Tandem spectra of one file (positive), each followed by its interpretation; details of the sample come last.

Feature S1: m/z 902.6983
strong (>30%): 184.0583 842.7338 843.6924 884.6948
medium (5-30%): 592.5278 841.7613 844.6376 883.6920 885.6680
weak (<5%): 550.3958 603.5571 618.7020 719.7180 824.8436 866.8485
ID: Ion formula probably C54H97NO7P+. A better scan would help confirm this. RT 23.7 min.

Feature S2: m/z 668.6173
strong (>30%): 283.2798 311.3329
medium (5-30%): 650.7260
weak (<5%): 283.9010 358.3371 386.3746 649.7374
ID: Ion formula C41H82NO5+; adduct and structure open. A better scan would help confirm this. RT 23.9 min.

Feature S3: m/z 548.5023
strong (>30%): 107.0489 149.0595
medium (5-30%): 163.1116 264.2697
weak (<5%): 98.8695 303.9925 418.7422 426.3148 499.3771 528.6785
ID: Likely Irganox 1076, CCCCCCCCCCCCCCCCCCOC(=O)CCc1cc(C(C)(C)C)c(O)c(C(C)(C)C)c1 or a close isomer (C35H62O3, [M+NH4]+). Class: Fatty Acyls. (p = 0.79). RT 23.5 min.
Ranked candidates for C35H62O3 [M+NH4]+: Irganox 1076, CCCCCCCCCCCCCCCCCCOC(=O)CCc1cc(C(C)(C)C)c(O)c(C(C)(C)C)c1 0.79 | none of these 0.21
Peak formulas, by exact mass: 163.1116 = C11H15O+ | 149.0595 = C9H9O2+ | 107.0489 = C7H7O+

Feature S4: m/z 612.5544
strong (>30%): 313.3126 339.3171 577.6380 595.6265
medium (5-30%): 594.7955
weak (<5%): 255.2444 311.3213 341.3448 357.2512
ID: Ion formula C37H74NO5+; adduct and structure open. A better scan would help confirm this. RT 23.4 min.

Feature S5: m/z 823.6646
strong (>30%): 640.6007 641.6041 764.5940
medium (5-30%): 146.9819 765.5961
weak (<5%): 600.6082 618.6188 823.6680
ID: Ion C46H93N2NaO6P+, likely [M+Na]+ of C46H93N2O6P; structure open. Class: Sphingolipids. (p = 0.90). RT 23.8 min.
Peak formulas, by exact mass: 823.6680 = C46H93N2NaO6P+ precursor | 764.5940 = C43H84NNaO6P+ (loss of C3H9N) | 146.9819 = C2H5NaO4P+

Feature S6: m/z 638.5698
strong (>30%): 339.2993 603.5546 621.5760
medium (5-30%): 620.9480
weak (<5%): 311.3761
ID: Ion formula C39H76NO5+; adduct and structure open. A better scan would help confirm this. Much of the strong signal is not assigned to this ion. RT 23.4 min.

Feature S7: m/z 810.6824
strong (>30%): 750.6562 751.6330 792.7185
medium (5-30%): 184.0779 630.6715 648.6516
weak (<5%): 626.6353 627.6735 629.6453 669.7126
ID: Ion C48H92NO8+, likely [M+H]+ of C48H91NO8; structure open. A better scan would help confirm this. (p = 0.87). RT 23.5 min.
Peak formulas, by exact mass: 751.6330 = C45H85NO7+• | 750.6562 = C46H88NO6+ (loss of C2H4O2)

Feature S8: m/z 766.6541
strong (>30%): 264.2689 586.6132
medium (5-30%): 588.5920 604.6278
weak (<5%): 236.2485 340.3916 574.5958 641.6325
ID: Ion formula C46H88NO7+; adduct and structure open. A better scan would help confirm this. RT 23.6 min.

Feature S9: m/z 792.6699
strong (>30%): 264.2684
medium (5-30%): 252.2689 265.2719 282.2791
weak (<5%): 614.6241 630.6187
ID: Probably HexCer 42:2;O2, C48H91NO8, as [M+H-H2O]+. (p = 0.82). RT 23.5 min.
Peak formulas, by exact mass: 614.6241 = C42H80NO+ | 282.2791 = C18H36NO+ | 264.2684 = C18H34N+ | 252.2689 = C17H34N+

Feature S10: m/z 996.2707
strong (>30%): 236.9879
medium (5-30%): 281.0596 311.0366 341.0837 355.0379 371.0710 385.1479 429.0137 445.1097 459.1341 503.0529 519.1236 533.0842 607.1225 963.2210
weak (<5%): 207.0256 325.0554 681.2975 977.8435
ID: Reads as siloxane background ion. A better scan would help confirm this. (p = 0.93). RT 23.8 min.

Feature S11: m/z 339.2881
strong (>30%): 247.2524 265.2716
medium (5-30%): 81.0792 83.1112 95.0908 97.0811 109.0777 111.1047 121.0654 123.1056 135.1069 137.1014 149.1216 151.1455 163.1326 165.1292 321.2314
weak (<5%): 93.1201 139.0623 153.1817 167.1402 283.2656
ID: Ion formula probably C21H39O3+. A better scan would help confirm this. RT 23.4 min.

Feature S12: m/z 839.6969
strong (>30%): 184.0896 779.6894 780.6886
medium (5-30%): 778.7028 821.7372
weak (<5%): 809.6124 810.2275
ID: Ion formula C49H96N2O6P+; adduct and structure open. A better scan would help confirm this. RT 23.4 min.

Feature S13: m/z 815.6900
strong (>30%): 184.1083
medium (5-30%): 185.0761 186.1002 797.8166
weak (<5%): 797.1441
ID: Tentatively the lipid SM 42:2;O2 (C47H93N2O6P, [M+H]+). What was isolated is the M+2 isotope of that ion. (p = 0.56). RT 23.4 min.

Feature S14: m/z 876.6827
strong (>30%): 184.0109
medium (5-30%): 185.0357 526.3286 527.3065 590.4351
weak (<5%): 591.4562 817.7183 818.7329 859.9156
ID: Ion formula probably C52H95NO7P+. A better scan would help confirm this. RT 23.8 min.

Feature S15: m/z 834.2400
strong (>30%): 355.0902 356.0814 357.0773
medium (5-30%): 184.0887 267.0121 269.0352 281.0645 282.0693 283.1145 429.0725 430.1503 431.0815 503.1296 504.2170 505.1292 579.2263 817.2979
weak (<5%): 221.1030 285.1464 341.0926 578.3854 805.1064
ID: Reads as siloxane background ion. A better scan would help confirm this. (p = 0.93). RT 23.7 min.

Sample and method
Acquired on: LTQ Velos ETD
Sample: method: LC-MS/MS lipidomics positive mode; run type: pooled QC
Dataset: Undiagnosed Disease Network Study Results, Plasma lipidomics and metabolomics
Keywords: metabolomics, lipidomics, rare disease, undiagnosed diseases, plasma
